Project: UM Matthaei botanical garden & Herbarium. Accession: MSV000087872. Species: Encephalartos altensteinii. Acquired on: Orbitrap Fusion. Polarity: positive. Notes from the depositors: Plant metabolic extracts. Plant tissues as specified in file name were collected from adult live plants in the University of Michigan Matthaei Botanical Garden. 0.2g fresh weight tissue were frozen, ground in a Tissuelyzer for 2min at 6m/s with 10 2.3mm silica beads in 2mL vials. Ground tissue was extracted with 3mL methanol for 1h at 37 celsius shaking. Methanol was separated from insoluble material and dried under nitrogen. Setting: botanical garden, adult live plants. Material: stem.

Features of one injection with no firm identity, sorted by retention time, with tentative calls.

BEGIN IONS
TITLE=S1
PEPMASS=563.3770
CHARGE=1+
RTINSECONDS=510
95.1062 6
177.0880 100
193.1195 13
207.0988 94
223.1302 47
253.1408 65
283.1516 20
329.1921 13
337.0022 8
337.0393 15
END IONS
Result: Candidate ion formulas, none certain: C27H56NaO10+ 0.42.

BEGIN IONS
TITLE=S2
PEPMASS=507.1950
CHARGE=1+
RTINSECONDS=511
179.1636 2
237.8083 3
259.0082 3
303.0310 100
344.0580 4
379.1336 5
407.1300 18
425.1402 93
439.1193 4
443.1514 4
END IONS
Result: Candidate ion formulas, none certain: C28H31N2O5S+ 0.14.

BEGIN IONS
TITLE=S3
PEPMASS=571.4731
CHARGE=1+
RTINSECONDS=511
55.0550 17 C4H7+
67.0549 20 C5H7+
69.0705 31 C5H9+
79.0547 16 C6H7+
81.0704 19 C6H9+
83.0861 40 C6H11+
93.0704 21 C7H9+
97.1015 39 C7H13+
121.1012 26 C9H13+
571.4713 100 precursor
END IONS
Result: Tentative composition C37H63O4+.

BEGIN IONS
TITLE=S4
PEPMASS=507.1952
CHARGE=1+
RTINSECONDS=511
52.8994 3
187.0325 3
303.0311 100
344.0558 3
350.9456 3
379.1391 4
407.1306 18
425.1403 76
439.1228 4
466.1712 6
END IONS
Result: Candidate ion formulas, none certain: C28H31N2O5S+ 0.15; C22H32N2NaO10+ 0.09.

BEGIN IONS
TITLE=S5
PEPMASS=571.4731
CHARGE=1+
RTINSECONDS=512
69.0705 39 C5H9+
81.0704 27 C6H9+
83.0861 39 C6H11+
93.0705 26 C7H9+
95.0859 16 C7H11+
97.1016 45 C7H13+
107.0857 24 C8H11+
111.1170 20 C8H15+
121.1011 20 C9H13+
571.4706 100 precursor
END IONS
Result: Tentative composition C37H63O4+.

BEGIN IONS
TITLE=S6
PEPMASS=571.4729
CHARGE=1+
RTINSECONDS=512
55.0550 20 C4H7+
69.0704 30 C5H9+
83.0860 33 C6H11+
93.0701 21 C7H9+
95.0859 21 C7H11+
97.1019 35 C7H13+
121.1012 19 C9H13+
135.1168 20 C10H15+
337.0396 20
571.4717 100 precursor
END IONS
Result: Tentative composition C37H63O4+.
